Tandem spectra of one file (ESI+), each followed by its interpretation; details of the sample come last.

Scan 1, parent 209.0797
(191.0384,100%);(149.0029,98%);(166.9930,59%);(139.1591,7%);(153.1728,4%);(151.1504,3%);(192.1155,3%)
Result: Ion formula C11H13O4+; adduct and structure open. A better scan would help confirm this. Much of the strong signal is not assigned to this ion. Retention time: 41.0 min.

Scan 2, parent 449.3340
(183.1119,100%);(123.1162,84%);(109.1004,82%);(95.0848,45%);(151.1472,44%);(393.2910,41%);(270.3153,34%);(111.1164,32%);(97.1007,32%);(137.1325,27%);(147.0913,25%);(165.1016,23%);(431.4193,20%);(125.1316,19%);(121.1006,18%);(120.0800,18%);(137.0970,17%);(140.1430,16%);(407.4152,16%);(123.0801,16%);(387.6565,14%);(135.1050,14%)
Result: Ranked ion formulas (unconfirmed): C26H45N2O4+ (83% of fragment height). If right, neutral C26H44N2O4, [M+H]+. Assuming C26H45N2O4+: main product ions: 270.3153 C18H40N+, 183.1119 C9H15N2O2+, 165.1016 C9H13N2O+, 151.1472 C11H19+, 147.0913 C9H11N2+, 140.1430 C9H18N+, 137.1325 C10H17+, 125.1316 C9H17+, 123.1162 C9H15+, 123.0801 C8H11O+, 121.1006 C9H13+, 120.0800 C8H10N+, 111.1164 C8H15+, 109.1004 C8H13+, 97.1007 C7H13+, 95.0848 C7H11+. Retention time: 40.7 min.

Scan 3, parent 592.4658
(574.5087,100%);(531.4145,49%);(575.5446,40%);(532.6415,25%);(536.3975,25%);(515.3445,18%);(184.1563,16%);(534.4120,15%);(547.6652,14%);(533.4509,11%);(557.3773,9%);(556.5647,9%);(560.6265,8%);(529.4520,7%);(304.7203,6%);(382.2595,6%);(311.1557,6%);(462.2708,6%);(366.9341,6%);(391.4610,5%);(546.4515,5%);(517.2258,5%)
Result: Ion formula C32H67NO6P+; adduct and structure open. A better scan would help confirm this. Retention time: 40.6 min.

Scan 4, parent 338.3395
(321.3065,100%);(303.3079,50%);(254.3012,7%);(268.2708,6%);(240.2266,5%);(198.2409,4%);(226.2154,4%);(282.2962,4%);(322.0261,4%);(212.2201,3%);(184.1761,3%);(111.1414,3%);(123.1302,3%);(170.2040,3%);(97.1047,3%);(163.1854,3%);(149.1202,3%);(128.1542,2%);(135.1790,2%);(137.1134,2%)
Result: Tentative composition C22H44NO+. Much of the strong signal is not assigned to this ion. Retention time: 40.5 min.

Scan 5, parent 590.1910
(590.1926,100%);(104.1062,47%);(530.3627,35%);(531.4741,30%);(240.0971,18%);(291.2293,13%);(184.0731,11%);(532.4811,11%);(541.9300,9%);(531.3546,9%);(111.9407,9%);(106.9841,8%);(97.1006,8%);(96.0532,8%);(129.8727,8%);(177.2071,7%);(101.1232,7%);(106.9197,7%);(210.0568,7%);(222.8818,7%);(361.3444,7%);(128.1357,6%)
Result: Low-mass fragments fit 104.1062 C5H14NO+, 97.1006 C7H13+. Commonly read as 104.1062 (choline), though other structures fit. Retention time: 40.6 min.

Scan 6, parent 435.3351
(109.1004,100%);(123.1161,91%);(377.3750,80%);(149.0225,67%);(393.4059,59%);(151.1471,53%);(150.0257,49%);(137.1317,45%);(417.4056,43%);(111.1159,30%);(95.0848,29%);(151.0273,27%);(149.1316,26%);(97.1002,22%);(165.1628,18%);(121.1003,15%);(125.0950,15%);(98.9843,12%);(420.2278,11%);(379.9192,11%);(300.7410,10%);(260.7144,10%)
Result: Low-mass fragments fit 165.1628 C12H21+, 151.1471 C11H19+, 149.1316 C11H17+, 137.1317 C10H17+, 123.1161 C9H15+, 121.1003 C9H13+, 111.1159 C8H15+, 109.1004 C8H13+, 97.1002 C7H13+, 95.0848 C7H11+. Retention time: 40.5 min.

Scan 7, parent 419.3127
(149.0225,100%) "C8H5O3+";(149.0591,54%) "C9H9O2+";(123.1163,14%) "C9H15+";(109.1006,12%) "C8H13+";(95.0842,10%) "C7H11+";(123.0797,7%) "C8H11O+";(135.0809,5%);(332.3549,5%);(111.0800,5%) "C7H11O+";(176.0788,4%);(386.1673,4%);(107.1142,4%);(140.1503,4%);(122.1188,4%)
Result: Ion C26H43O4+, likely [M+H]+ of C26H42O4; structure open. A better scan would help confirm this. (p = 0.84). Retention time: 42.6 min.

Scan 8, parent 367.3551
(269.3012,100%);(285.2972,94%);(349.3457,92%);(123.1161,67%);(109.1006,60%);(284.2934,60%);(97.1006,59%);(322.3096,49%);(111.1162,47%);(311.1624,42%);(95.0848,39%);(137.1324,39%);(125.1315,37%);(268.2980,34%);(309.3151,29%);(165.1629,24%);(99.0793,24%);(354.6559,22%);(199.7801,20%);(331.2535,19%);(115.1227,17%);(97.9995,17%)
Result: Ion C24H47O2+, likely [M+H]+ of C24H46O2; structure open. Retention time: 41.4 min.

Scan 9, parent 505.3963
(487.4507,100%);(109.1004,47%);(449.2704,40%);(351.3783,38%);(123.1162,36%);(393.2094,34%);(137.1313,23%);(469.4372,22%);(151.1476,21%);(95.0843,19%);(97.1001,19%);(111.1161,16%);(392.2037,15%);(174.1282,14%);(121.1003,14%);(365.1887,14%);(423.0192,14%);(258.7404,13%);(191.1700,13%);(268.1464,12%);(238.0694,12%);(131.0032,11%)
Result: Low-mass fragments fit 151.1476 C11H19+, 137.1313 C10H17+, 123.1162 C9H15+, 121.1003 C9H13+, 111.1161 C8H15+, 109.1004 C8H13+, 97.1001 C7H13+. Retention time: 42.1 min.

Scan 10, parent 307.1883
(149.0227,100%) "C8H5O3+ loss of C10H22O";(251.0462,21%);(307.1875,14%) "precursor";(179.1063,4%) "C11H15O2+ loss of C7H12O2";(149.1328,4%);(117.8431,4%);(289.1831,3%);(226.0918,3%);(120.9982,3%);(222.0249,3%);(151.8859,3%)
Result: [M+H]+ of C18H26O4; a weak lead is Dipentyl phthalate, CCCCCOC(=O)c1ccccc1C(=O)OCCCCC or something close to it. Likely class: Benzene and substituted derivatives. (p = 0.52). Retention time: 43.3 min.
Candidates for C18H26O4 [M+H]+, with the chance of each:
Dipentyl phthalate, CCCCCOC(=O)c1ccccc1C(=O)OCCCCC (0.52)
something else (0.48)

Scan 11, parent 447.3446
(149.0226,100%) "C8H5O3+";(391.2305,14%);(140.1431,11%);(132.1376,11%);(307.1079,10%);(391.1908,10%);(363.1690,10%);(163.1474,10%) "C12H19+";(109.1009,9%) "C8H13+";(167.0323,9%) "C8H7O4+";(151.1479,7%) "C11H19+";(123.1166,7%) "C9H15+";(389.3772,6%);(135.0799,6%) "C9H11O+";(137.0954,6%) "C9H13O+";(97.1004,5%) "C7H13+";(95.0848,5%) "C7H11+";(121.1006,5%) "C9H13+";(405.4061,5%);(184.0739,5%);(309.1765,4%);(227.2754,4%)
Result: Ion C28H47O4+, likely [M+H]+ of C28H46O4; structure open. Likely class: Benzene and substituted derivatives. (p = 0.80). Retention time: 41.8 min.
Candidates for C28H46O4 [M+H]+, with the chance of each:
Didecyl phthalate, CCCCCCCCCCOC(=O)c1ccccc1C(=O)OCCCCCCCCCC (0.14)
bis(2-propylheptyl) benzene-1,2-dicarboxylate, CCCCCC(CCC)COC(=O)c1ccccc1C(=O)OCC(CCC)CCCCC (0.04)
something else (0.82)

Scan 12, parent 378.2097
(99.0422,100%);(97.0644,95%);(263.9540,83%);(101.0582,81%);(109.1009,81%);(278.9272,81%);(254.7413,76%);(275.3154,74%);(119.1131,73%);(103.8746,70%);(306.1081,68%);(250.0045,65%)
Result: Tentative composition C17H32NO8+. The call may need more than this one scan. Retention time: 41.9 min.

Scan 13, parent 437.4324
(109.1005,100%) "C8H13+";(111.1161,81%) "C8H15+";(151.1474,79%) "C11H19+";(123.1162,78%) "C9H15+";(97.1004,73%) "C7H13+";(137.1318,49%) "C10H17+";(95.0847,48%) "C7H11+";(125.1318,31%) "C9H17+";(165.1629,28%) "C12H21+";(381.2899,23%);(191.1784,21%) "C14H23+";(127.1111,19%) "C8H15O+";(149.1317,18%) "C11H17+";(193.1942,16%) "C14H25+";(179.1787,12%) "C13H23+";(437.4351,11%) "precursor";(177.1625,9%) "C13H21+";(233.2251,7%) "C17H29+";(139.1472,7%) "C10H19+";(207.2091,6%) "C15H27+";(163.1468,6%) "C12H19+";(135.1165,5%) "C10H15+"
Result: Ion C29H57O2+, likely [M+H]+ of C29H56O2; structure open. (p = 0.86). Retention time: 40.8 min.

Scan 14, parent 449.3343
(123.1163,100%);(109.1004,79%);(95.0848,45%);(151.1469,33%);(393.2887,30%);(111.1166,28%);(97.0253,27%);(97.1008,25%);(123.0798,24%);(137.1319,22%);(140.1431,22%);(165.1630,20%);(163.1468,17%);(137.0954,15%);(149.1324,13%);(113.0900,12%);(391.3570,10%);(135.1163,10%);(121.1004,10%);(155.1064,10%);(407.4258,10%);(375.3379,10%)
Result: Ranked ion formulas (unconfirmed): C26H45N2O4+ (88% of fragment height). If right, neutral C26H44N2O4, [M+H]+. Assuming C26H45N2O4+: fragments: 165.1630 C12H21+, 163.1468 C12H19+, 155.1064 C9H15O2+, 151.1469 C11H19+, 149.1324 C11H17+, 140.1431 C9H18N+, 137.1319 C10H17+, 137.0954 C9H13O+, 135.1163 C10H15+, 123.1163 C9H15+, 123.0798 C8H11O+, 121.1004 C9H13+, 111.1166 C8H15+, 109.1004 C8H13+, 97.1008 C7H13+, 95.0848 C7H11+. Retention time: 41.9 min.

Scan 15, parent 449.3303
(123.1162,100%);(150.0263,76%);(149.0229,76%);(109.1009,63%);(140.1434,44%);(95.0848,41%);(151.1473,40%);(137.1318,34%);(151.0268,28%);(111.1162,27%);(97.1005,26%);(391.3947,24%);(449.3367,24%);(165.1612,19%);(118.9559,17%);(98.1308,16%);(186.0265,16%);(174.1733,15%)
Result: Low-mass fragments fit 151.1473 C11H19+, 137.1318 C10H17+, 123.1162 C9H15+, 111.1162 C8H15+, 109.1009 C8H13+, 97.1005 C7H13+, 95.0848 C7H11+. Retention time: 42.9 min.

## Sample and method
Organism or sample type: Homo sapiens
Mass spectrometer: LTQ Orbitrap Velos
Preparation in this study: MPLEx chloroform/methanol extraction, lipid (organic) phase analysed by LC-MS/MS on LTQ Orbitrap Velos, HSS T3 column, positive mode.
Treatment: icMERS-CoV infection
Time: 12 h
Material: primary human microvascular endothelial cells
Extract: MPLEx chloroform phase (lipids)
Method: lipidomics, positive mode, HSS T3 column, LTQ Orbitrap Velos
Data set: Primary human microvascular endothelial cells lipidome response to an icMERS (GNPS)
Tags: omics, lipidomics, MERS-CoV
Repository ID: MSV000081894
